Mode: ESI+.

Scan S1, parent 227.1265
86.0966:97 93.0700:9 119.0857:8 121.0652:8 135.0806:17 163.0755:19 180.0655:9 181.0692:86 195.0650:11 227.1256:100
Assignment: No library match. No confident formula. Small ions: 135.0806 C9H11O+, 93.0700 C7H9+, 86.0966 C5H12N+. Commonly read as 86.0966 (leucine or isoleucine immonium), though other structures fit. Elutes at 95 s.

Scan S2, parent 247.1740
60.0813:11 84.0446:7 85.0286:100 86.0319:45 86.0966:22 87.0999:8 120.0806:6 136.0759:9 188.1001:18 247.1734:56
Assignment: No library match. No confident formula. Neutral losses: C3H9N to 188.1001. Small ions: 60.0813 C3H10N+. Elutes at 101 s.

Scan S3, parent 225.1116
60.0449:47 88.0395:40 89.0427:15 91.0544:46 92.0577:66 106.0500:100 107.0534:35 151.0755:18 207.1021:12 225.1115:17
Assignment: Ion formula probably C12H17O4+. The call may need more than this one scan. Some main peaks are unassigned, so the spectrum may be mixed. Elutes at 98 s.

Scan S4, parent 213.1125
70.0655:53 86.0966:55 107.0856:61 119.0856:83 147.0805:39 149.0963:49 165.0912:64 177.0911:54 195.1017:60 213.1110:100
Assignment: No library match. No confident formula. Neutral losses: H2O to 195.1017, 2 H2O to 177.0911, CH2O2 + H2O to 149.0963. Small ions: 165.0912 C10H13O2+, 119.0856 C9H11+, 107.0856 C8H11+. Elutes at 83 s.

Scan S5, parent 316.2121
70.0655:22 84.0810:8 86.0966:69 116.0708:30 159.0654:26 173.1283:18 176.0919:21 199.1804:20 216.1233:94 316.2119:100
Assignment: Main product ions: 216.1233 C10H18NO4+, 86.0966 C5H12N+. [M+H]+ of C16H29NO5; best candidate, uncertain: COC(=O)CCC(=O)OCCN1C(C)(C)CC(O)CC1(C)C. Elutes at 85 s.
Candidates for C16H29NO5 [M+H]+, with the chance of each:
  COC(=O)CCC(=O)OCCN1C(C)(C)CC(O)CC1(C)C 56%
  C=C(CC(=O)OC)OOCCN1C(C)(C)CC(O)CC1(C)C 4%
  none of these 40%

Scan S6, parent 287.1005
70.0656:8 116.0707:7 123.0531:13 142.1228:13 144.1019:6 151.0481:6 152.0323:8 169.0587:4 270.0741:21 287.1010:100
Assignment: Fragment formulas: 270.0741 C13H13NNaO4+, 152.0323 C5H7NNaO3+, 151.0481 C5H8N2NaO2+, 123.0531 C4H8N2NaO+, 116.0707 C5H10NO2+, 70.0656 C4H8N+. Likely Phenylacetylglutamine, NC(=O)CCC(NC(=O)Cc1ccccc1)C(=O)O (C13H16N2O4, [M+Na]+). Class: Carboxylic acids and derivatives. Elutes at 100 s.
Candidates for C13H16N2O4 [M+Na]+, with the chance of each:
  Phenylacetylglutamine, NC(=O)CCC(NC(=O)Cc1ccccc1)C(=O)O 89%
  none of these 11%

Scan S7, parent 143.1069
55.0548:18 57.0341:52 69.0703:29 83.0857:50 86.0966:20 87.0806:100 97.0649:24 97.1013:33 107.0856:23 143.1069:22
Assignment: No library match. No confident formula. Neutral losses: 2 H2O to 107.0856, CH2O2 to 97.1013, C2H6O to 97.0649, C2H4O2 to 83.0857. Small ions: 97.1013 C7H13+, 87.0806 C5H11O+, 83.0857 C6H11+. Elutes at 109 s.

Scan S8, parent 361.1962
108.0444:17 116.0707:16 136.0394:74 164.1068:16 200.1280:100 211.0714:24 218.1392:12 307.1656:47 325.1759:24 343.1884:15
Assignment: Fragment formulas: 325.1759 C16H25N2O5+, 307.1656 C16H23N2O4+, 200.1280 C10H18NO3+, 136.0394 C7H6NO2+, 116.0707 C5H10NO2+, 108.0444 C6H6NO+. Likely formula C16H28N2O7 ([M+H]+, ion C16H29N2O7+). Class: Carboxylic acids and derivatives. Elutes at 88 s.

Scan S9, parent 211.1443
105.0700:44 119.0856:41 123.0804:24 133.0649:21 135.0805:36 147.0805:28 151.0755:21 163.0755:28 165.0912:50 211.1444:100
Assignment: Assigned ions: 165.0912 C10H13O2+, 119.0856 C9H11+, 105.0700 C8H9+. Ion formula probably C11H19N2O2+. Elutes at 105 s.

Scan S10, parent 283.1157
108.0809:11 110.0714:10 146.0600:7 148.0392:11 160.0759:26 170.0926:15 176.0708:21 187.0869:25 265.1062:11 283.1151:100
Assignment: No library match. No confident formula. Neutral losses: H2O to 265.1062. Small ions: 170.0926 C7H12N3O2+, 110.0714 C5H8N3+, 108.0809 C7H10N+. Commonly read as 110.0714 (histidine immonium), though other structures fit. Elutes at 106 s.

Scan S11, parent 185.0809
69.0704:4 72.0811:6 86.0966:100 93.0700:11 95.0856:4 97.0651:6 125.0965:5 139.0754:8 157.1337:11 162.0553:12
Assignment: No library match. No confident formula. Small ions: 125.0965 C8H13O+, 97.0651 C6H9O+, 93.0700 C7H9+. Elutes at 95 s.

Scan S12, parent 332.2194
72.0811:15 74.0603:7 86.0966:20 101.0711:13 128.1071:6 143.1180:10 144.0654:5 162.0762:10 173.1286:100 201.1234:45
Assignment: Main product ions: 201.1234 C9H17N2O3+, 173.1286 C8H17N2O2+, 162.0762 C6H12NO4+, 101.0711 C4H9N2O+, 86.0966 C5H12N+, 72.0811 C4H10N+. Likely formula C15H29N3O5 ([M+H]+, ion C15H30N3O5+). Elutes at 117 s.
Candidates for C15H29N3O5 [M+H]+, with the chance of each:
  Thr-Val-Leu, CC(C)CC(NC(=O)C(NC(=O)C(N)C(C)O)C(C)C)C(=O)O 20%
  Thr-Val-Ile, CCC(C)C(NC(=O)C(NC(=O)C(N)C(C)O)C(C)C)C(=O)O 14%
  none of these 66%

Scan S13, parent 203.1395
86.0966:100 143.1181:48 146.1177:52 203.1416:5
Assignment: Main product ions: 146.1177 C7H16NO2+, 143.1181 C7H15N2O+, 86.0966 C5H12N+. [M+H]+ of C9H18N2O3; a weak lead is methyl (2S)-2-[(2-aminoacetyl)amino]-4-methylpentanoate, COC(=O)C(CC(C)C)NC(=O)CN or something close to it. Elutes at 114 s.
Candidates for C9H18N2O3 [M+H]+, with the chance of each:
  methyl (2S)-2-[(2-aminoacetyl)amino]-4-methylpentanoate, COC(=O)C(CC(C)C)NC(=O)CN 66%
  methyl (2S,3S)-2-[(2-aminoacetyl)amino]-3-methylpentanoate, CCC(C)C(NC(=O)CN)C(=O)OC 3%
  none of these 31%

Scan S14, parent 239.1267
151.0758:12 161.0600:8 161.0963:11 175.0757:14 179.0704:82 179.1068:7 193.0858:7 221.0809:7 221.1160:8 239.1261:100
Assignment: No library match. No confident formula. Neutral losses: H2O to 221.1160. Small ions: 151.0758 C9H11O2+. Elutes at 115 s.

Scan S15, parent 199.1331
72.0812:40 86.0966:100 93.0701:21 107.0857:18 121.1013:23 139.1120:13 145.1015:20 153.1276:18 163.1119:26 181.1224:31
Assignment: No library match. No confident formula. Neutral losses: H2O to 181.1224, 2 H2O to 163.1119, CH2O2 to 153.1276, 3 H2O to 145.1015. Small ions: 153.1276 C10H17O+, 107.0857 C8H11+, 93.0701 C7H9+. Elutes at 118 s.

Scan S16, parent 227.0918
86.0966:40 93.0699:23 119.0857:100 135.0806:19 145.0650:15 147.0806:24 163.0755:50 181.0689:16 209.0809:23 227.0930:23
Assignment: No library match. No confident formula. Neutral losses: H2O to 209.0809, CH2O2 + H2O to 163.0755. Small ions: 135.0806 C9H11O+, 119.0857 C9H11+, 93.0699 C7H9+. Elutes at 105 s.

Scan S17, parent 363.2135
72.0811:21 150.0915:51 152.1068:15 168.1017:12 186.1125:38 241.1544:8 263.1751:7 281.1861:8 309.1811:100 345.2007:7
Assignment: Fragment formulas: 309.1811 C16H25N2O4+, 186.1125 C9H16NO3+, 150.0915 C9H12NO+, 72.0811 C4H10N+. Likely formula C16H30N2O7 ([M+H]+, ion C16H31N2O7+). Elutes at 83 s.

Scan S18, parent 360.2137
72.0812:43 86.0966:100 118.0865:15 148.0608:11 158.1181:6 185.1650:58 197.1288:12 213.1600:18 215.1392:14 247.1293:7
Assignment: Assigned ions: 213.1600 C11H21N2O2+, 185.1650 C10H21N2O+, 86.0966 C5H12N+, 72.0812 C4H10N+. [M+H]+ of C16H29N3O6; a weak lead is Ile-Val-Glu, CCC(C)C(N)C(=O)NC(C(=O)NC(CCC(=O)O)C(=O)O)C(C)C or something close to it. Elutes at 108 s.
Candidates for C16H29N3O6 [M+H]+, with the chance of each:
  Ile-Val-Glu, CCC(C)C(N)C(=O)NC(C(=O)NC(CCC(=O)O)C(=O)O)C(C)C 34%
  Leu-Val-Glu, CC(C)CC(N)C(=O)NC(C(=O)NC(CCC(=O)O)C(=O)O)C(C)C 6%
  Val-Ile-Glu, CCC(C)C(NC(=O)C(N)C(C)C)C(=O)NC(CCC(=O)O)C(=O)O 4%
  none of these 56%

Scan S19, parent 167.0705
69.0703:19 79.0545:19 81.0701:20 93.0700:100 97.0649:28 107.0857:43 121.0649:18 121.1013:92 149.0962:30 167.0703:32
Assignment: Fragment formulas: 121.0649 C8H9O+, 97.0649 C6H9O+, 93.0700 C7H9+, 81.0701 C6H9+, 79.0545 C6H7+, 69.0703 C5H9+. Likely formula C9H10O3 ([M+H]+, ion C9H11O3+). Elutes at 86 s.

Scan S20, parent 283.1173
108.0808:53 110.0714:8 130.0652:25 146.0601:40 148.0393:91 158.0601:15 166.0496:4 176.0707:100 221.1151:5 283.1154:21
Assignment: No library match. No confident formula. Small ions: 130.0652 C9H8N+, 110.0714 C5H8N3+, 108.0808 C7H10N+. Commonly read as 130.0652 (indole methylene), though other structures fit. Elutes at 82 s.

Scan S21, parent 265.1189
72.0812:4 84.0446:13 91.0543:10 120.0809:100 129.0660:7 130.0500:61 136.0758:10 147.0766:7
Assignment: Peaks explained: 130.0500 C5H8NO3+, 120.0809 C8H10N+, 84.0446 C4H6NO+. Likely Phenylacetylglutamine, NC(=O)CCC(NC(=O)Cc1ccccc1)C(=O)O (C13H16N2O4, [M+H]+). Class: Carboxylic acids and derivatives. Elutes at 101 s.
Candidates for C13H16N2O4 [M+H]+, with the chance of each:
  Phenylacetylglutamine, NC(=O)CCC(NC(=O)Cc1ccccc1)C(=O)O 83%
  none of these 17%

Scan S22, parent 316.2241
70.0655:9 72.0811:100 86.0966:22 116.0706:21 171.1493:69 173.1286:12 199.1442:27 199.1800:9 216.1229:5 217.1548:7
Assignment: [M+H]+ of C15H29N3O4; probably CC(C)C(N)C(=O)NC(C(=O)NC(C(=O)O)C(C)C)C(C)C or a near isomer. Class: Polypeptides. Elutes at 102 s.
Candidates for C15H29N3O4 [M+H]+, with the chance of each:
  CC(C)C(N)C(=O)NC(C(=O)NC(C(=O)O)C(C)C)C(C)C 71%
  none of these 29%

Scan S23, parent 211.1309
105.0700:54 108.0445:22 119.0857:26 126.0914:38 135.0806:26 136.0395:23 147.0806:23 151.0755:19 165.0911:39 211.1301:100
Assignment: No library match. No confident formula. Small ions: 165.0911 C10H13O2+, 151.0755 C9H11O2+, 135.0806 C9H11O+. Elutes at 110 s.

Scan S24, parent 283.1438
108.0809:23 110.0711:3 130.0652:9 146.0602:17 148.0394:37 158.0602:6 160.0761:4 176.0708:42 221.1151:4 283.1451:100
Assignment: Main product ions: 176.0708 C10H10NO2+, 148.0394 C8H6NO2+. Likely formula C17H18N2O2 ([M+H]+, ion C17H19N2O2+). Elutes at 87 s.

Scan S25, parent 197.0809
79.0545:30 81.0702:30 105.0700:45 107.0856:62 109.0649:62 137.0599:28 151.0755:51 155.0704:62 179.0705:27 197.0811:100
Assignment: Assigned ions: 155.0704 C8H11O3+, 109.0649 C7H9O+, 107.0856 C8H11+. Likely formula C10H12O4 ([M+H]+, ion C10H13O4+). Elutes at 97 s.
Candidates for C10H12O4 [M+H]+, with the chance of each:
  Cantharidin, CC12C(=O)OC(=O)C1(C)C1CCC2O1 14%
  6-methyl-3,9-dioxatricyclo[5.3.1.04,11]undecane-2,10-dione, CC1CC2OC(=O)C3C(=O)OCC1C23 3%
  none of these 83%

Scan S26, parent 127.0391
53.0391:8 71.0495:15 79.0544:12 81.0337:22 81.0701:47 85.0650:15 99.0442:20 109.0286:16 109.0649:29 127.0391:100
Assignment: Peaks explained: 99.0442 C5H7O2+, 81.0337 C5H5O+. The ion is C6H7O3+. Elutes at 80 s.

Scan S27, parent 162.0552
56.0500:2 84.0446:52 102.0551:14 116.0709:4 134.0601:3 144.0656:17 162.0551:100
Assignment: The ion is C9H8NO2+. Elutes at 117 s.

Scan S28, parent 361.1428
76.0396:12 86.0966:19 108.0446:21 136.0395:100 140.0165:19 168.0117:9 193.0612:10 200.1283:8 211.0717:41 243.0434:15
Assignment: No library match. Formula candidates: C15H25N2O6S+, score 0.56. Top candidate: [M+H]+ of C15H24N2O6S. Assuming C15H25N2O6S+: peaks explained: 211.0717 C9H11N2O4+, 136.0395 C7H6NO2+. Elutes at 108 s.

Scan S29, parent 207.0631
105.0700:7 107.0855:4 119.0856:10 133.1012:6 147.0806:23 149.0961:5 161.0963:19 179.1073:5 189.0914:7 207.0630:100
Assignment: The ion is C9H12NaO4+. This ion alone may not settle the call. Elutes at 86 s.

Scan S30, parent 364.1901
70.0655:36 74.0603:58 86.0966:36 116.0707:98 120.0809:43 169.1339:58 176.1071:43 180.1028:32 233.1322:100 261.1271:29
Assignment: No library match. Formula candidates: C15H30N3O5S+, score 0.53. Top candidate: [M+H]+ of C15H29N3O5S. Assuming C15H30N3O5S+: fragments: 233.1322 C10H21N2O2S+, 169.1339 C9H17N2O+, 116.0707 C5H10NO2+, 74.0603 C3H8NO+. Elutes at 117 s.

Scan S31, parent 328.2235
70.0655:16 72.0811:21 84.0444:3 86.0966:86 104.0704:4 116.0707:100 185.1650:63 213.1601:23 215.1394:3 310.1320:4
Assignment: [M+H]+ of C16H29N3O4; a weak lead is Leu-Val-Pro, CC(C)CC(N)C(=O)NC(C(=O)N1CCCC1C(=O)O)C(C)C or something close to it. Class: Carboxylic acids and derivatives. Elutes at 104 s.
Candidates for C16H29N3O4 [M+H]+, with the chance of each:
  Ile-Val-Pro, CCC(C)C(N)C(=O)NC(C(=O)N1CCCC1C(=O)O)C(C)C 10%
  Val-Ile-Pro, CCC(C)C(NC(=O)C(N)C(C)C)C(=O)N1CCCC1C(=O)O 8%
  Leu-Val-Pro, CC(C)CC(N)C(=O)NC(C(=O)N1CCCC1C(=O)O)C(C)C 6%
  Val-Leu-Pro, CC(C)CC(NC(=O)C(N)C(C)C)C(=O)N1CCCC1C(=O)O 4%
  none of these 72%

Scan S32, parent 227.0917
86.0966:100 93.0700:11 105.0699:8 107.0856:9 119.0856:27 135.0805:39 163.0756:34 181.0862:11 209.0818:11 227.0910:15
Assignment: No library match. No confident formula. Neutral losses: H2O to 209.0818, CH2O2 to 181.0862, CH2O2 + H2O to 163.0756. Small ions: 135.0805 C9H11O+, 119.0856 C9H11+, 93.0700 C7H9+. Elutes at 83 s.

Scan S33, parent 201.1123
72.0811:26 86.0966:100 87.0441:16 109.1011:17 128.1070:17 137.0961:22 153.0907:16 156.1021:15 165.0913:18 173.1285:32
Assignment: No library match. No confident formula. Neutral losses: 2 H2O to 165.0913, CH2O2 + H2O to 137.0961. Small ions: 137.0961 C9H13O+, 109.1011 C8H13+, 72.0811 C4H10N+. Elutes at 80 s.

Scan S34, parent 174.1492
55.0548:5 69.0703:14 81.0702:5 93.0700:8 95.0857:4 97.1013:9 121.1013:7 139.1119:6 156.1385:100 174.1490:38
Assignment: Assigned ions: 156.1385 C9H18NO+, 139.1119 C9H15O+, 97.1013 C7H13+, 93.0700 C7H9+, 81.0702 C6H9+, 69.0703 C5H9+. [M+H]+ of C9H19NO2; best candidate, uncertain: 9-aminononanoic acid, NCCCCCCCCC(=O)O. Elutes at 112 s.
Candidates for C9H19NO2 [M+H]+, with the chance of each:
  9-aminononanoic acid, NCCCCCCCCC(=O)O 68%
  none of these 32%

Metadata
Source given for the study: environmental samples
MS platform: Q Exactive
This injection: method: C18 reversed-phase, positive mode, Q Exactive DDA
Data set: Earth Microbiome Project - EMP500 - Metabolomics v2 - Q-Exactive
